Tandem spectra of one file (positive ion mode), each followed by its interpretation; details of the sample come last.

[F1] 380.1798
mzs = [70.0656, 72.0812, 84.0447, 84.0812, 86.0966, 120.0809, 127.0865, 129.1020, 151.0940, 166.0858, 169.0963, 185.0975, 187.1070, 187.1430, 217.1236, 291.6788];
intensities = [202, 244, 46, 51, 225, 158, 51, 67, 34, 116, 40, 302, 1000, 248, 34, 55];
ion = ["C4H8N+", "C4H10N+", "C4H6NO+", "C5H10N+", "C5H12N+", "C8H10N+", "C6H11N2O+", "C6H13N2O+", "", "C9H12NO2+", "C8H13N2O2+", "", "C8H15N2O3+", "C9H19N2O2+", "", ""]
Interpretation: [M+H]+ of C18H25N3O6; a weak lead is Asp-Val-Phe, CC(C)C(NC(=O)C(N)CC(=O)O)C(=O)NC(Cc1ccccc1)C(=O)O or something close to it. Likely class: Polypeptides. Estimated probability 0.70. Observed at 7.1 min.
Possible structures for C18H25N3O6 [M+H]+ (probability): Asp-Val-Phe, CC(C)C(NC(=O)C(N)CC(=O)O)C(=O)NC(Cc1ccccc1)C(=O)O (0.70); something else (0.30)

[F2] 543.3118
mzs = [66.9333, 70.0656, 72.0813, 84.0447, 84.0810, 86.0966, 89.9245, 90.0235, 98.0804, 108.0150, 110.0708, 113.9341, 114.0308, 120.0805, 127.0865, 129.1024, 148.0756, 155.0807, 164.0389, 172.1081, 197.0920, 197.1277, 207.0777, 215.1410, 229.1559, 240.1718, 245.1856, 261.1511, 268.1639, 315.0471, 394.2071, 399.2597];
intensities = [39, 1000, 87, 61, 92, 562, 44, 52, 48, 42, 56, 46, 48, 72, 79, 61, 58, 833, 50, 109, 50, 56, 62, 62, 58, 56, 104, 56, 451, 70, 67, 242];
ion = ["", "C4H8N+", "C4H10N+", "C4H6NO+", "C5H10N+", "C5H12N+", "", "", "", "", "C5H8N3+", "", "", "C8H10N+", "C6H11N2O+", "C6H13N2O+", "C9H10NO+", "C7H11N2O2+", "", "C7H14N3O2+", "C9H13N2O3+", "C10H17N2O2+", "", "", "", "", "C12H25N2O3+", "", "C11H20N6O2+•", "", "C18H28N5O5+", "C19H35N4O5+"]
Interpretation: Best ion formula, uncertain: C24H43N6O8+. Likely class: Polypeptides. Estimated probability 0.69. Observed at 7.2 min.

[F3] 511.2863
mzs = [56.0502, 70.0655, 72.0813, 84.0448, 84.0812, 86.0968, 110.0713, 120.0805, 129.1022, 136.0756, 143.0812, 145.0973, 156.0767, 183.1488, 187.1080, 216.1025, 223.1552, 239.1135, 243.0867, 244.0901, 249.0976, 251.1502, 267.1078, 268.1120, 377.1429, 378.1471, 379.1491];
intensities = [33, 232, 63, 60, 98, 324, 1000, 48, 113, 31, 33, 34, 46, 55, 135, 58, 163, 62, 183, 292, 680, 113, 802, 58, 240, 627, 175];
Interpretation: Fragments with one fitting formula: 129.1022 C6H13N2O+, 110.0713 C5H8N3+, 86.0968 C5H12N+, 84.0812 C5H10N+, 84.0448 C4H6NO+, 72.0813 C4H10N+, 70.0655 C4H8N+. Observed at 7.2 min.

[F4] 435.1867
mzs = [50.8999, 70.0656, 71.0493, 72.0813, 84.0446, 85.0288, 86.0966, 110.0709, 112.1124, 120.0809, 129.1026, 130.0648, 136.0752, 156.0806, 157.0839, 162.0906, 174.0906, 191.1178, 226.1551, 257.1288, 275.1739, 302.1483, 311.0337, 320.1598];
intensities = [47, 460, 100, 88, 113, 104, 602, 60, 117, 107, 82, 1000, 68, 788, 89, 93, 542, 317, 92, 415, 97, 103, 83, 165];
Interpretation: Fragments with one fitting formula: 156.0806 C11H10N+, 130.0648 C9H8N+, 129.1026 C6H13N2O+, 120.0809 C8H10N+, 112.1124 C7H14N+, 110.0709 C5H8N3+, 86.0966 C5H12N+, 85.0288 C4H5O2+, 84.0446 C4H6NO+, 72.0813 C4H10N+, 71.0493 C4H7O+, 70.0656 C4H8N+. Observed at 7.3 min.

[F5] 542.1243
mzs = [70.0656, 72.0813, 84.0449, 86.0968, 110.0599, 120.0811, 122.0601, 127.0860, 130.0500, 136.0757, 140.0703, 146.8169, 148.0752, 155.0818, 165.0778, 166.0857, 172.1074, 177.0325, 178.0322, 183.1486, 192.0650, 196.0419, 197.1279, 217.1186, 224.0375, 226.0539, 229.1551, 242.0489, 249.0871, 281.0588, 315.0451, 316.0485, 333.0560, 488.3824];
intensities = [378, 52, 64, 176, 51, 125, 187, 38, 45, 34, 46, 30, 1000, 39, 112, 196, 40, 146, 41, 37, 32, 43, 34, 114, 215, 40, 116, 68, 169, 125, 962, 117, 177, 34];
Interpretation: Fragments with one fitting formula: 122.0601 C7H8NO+, 120.0811 C8H10N+, 110.0599 C6H8NO+, 86.0968 C5H12N+, 84.0449 C4H6NO+, 72.0813 C4H10N+, 70.0656 C4H8N+. Tentative formulas, best first: C21H24N3O14+, score 0.16. Observed at 7.3 min.

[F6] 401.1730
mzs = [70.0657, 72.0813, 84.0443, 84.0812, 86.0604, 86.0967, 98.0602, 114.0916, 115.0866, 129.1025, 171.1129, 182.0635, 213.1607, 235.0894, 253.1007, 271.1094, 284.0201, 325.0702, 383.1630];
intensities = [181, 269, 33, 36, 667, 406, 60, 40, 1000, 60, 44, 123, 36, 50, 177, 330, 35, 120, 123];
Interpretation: Precursor loses H2O to 383.1630. Fragments with one fitting formula: 129.1025 C6H13N2O+, 115.0866 C5H11N2O+, 98.0602 C5H8NO+, 86.0967 C5H12N+, 86.0604 C4H8NO+, 72.0813 C4H10N+, 70.0657 C4H8N+. Tentative formulas, best first: C18H29N2O6S+, score 0.23. Observed at 7.3 min.

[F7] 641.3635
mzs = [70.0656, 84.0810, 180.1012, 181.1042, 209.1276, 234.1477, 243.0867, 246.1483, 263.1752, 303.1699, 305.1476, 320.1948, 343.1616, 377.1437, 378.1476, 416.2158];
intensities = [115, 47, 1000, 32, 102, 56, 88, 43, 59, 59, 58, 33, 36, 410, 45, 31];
ion = ["C4H8N+", "C5H10N+", "C10H14NO2+", "", "C11H17N2O2+", "C14H20NO2+", "", "C15H20NO2+", "C15H23N2O2+", "C17H23N2O3+", "", "", "", "C17H21N4O6+", "", ""]
Interpretation: Best ion formula, uncertain: C33H49N6O7+. Estimated probability 0.51. Observed at 7.3 min.

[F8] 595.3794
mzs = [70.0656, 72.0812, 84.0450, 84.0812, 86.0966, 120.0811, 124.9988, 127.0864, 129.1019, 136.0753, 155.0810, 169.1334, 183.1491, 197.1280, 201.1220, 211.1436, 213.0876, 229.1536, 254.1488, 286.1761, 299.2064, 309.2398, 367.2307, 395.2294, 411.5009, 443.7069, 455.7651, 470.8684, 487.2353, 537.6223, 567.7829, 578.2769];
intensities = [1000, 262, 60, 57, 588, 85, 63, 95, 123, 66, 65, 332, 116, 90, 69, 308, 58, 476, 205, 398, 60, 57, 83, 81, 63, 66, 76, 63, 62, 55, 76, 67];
ion = ["C4H8N+", "C4H10N+", "C4H6NO+", "C5H10N+", "C5H12N+", "C8H10N+", "C4HN2O3+", "C6H11N2O+", "C6H13N2O+", "C8H10NO+", "C7H11N2O2+", "C9H17N2O+", "C10H19N2O+", "C10H17N2O2+", "", "C11H19N2O2+", "", "C11H21N2O3+", "C12H20N3O3+", "C13H24N3O4+", "C14H27N4O3+", "C15H29N6O+", "", "C19H31N4O5+", "", "", "", "", "", "", "", ""]
Interpretation: Best ion formula, uncertain: C29H51N6O7+. Estimated probability 0.58. Observed at 7.3 min.

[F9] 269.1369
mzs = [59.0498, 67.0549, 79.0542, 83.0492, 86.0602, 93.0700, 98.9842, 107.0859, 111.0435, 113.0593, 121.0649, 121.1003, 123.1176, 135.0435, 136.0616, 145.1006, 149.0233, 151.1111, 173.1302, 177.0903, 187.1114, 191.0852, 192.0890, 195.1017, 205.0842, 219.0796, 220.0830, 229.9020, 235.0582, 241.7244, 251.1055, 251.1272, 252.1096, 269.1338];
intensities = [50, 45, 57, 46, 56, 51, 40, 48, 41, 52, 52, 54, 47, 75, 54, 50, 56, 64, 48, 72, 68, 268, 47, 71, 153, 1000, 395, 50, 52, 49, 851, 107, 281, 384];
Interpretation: The ion is C14H21O5+. A better scan would help confirm this. Much of the strong signal is not assigned to this ion. Observed at 7.4 min.

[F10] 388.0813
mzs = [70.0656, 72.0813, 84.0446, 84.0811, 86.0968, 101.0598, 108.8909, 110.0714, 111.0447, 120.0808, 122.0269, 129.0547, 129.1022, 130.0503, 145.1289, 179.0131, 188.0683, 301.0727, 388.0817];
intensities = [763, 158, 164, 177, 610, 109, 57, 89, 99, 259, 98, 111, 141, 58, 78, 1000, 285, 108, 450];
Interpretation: Fragments with one fitting formula: 130.0503 C5H8NO3+, 129.1022 C6H13N2O+, 129.0547 C6H9O3+, 120.0808 C8H10N+, 110.0714 C5H8N3+, 101.0598 C5H9O2+, 86.0968 C5H12N+, 84.0811 C5H10N+, 84.0446 C4H6NO+, 72.0813 C4H10N+, 70.0656 C4H8N+. Observed at 7.4 min.

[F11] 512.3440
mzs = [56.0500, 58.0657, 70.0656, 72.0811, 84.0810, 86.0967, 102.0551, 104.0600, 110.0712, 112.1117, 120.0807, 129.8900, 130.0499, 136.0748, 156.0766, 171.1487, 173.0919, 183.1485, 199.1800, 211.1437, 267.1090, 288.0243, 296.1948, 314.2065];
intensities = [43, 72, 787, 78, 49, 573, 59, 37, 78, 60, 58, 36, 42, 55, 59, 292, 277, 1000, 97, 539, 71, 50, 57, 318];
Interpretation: Fragments with one fitting formula: 173.0919 C7H13N2O3+, 156.0766 C6H10N3O2+, 120.0807 C8H10N+, 112.1117 C7H14N+, 110.0712 C5H8N3+, 102.0551 C4H8NO2+, 86.0967 C5H12N+, 72.0811 C4H10N+, 70.0656 C4H8N+, 58.0657 C3H8N+. Observed at 7.4 min.

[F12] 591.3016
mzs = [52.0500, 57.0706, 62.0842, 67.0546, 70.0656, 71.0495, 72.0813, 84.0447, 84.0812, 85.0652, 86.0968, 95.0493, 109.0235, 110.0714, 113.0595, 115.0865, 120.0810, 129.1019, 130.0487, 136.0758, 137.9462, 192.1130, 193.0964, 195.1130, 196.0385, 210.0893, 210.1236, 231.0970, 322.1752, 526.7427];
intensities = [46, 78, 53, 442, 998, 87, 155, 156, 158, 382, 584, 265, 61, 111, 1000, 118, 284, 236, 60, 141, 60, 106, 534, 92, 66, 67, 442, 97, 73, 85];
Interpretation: Fragments with one fitting formula: 136.0758 C8H10NO+, 129.1019 C6H13N2O+, 120.0810 C8H10N+, 115.0865 C5H11N2O+, 113.0595 C6H9O2+, 95.0493 C6H7O+, 86.0968 C5H12N+, 85.0652 C5H9O+, 84.0812 C5H10N+, 84.0447 C4H6NO+, 72.0813 C4H10N+, 71.0495 C4H7O+, 70.0656 C4H8N+, 67.0546 C5H7+. Observed at 7.4 min.

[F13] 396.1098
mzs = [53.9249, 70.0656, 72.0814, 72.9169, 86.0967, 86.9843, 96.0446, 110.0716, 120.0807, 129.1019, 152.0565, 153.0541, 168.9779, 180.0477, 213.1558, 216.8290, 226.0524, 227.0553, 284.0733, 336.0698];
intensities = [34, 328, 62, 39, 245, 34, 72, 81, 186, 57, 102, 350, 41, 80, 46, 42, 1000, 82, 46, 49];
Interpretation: Fragments with one fitting formula: 129.1019 C6H13N2O+, 120.0807 C8H10N+, 96.0446 C5H6NO+, 86.0967 C5H12N+, 72.0814 C4H10N+, 70.0656 C4H8N+. Observed at 7.4 min.

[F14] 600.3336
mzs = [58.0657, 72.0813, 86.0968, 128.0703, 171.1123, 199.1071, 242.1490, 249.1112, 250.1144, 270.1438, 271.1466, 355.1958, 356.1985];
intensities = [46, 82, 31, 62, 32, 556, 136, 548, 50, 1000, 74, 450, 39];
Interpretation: Fragments with one fitting formula: 128.0703 C6H10NO2+, 72.0813 C4H10N+. Observed at 7.5 min.

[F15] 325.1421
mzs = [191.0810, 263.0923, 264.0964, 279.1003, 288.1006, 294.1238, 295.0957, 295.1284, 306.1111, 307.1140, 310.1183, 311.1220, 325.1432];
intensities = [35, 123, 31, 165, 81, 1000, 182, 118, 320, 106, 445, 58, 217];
ion = ["", "", "", "C18H15O3+ (C2H6O lost)", "", "C19H18O3+•", "C18H15O4+ (C2H6 lost)", "", "", "", "C19H18O4+•", "", "precursor"]
Interpretation: C20H21O4+; most likely C20H20O4 as [M+H]+. No structure assigned. Estimated probability 0.74. Observed at 7.5 min.

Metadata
Organisms in the study include: Bacteria, Fungi
Mass spectrometer: Q Exactive Plus
Preparation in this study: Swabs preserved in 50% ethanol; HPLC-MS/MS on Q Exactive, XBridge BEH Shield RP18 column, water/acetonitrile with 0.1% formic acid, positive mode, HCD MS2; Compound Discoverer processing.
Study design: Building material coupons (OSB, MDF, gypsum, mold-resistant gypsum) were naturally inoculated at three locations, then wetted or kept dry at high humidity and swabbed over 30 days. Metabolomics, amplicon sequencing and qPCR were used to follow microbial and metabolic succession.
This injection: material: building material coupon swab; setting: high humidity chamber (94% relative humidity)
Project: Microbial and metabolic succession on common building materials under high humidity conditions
Tags: metabolomics, built environment
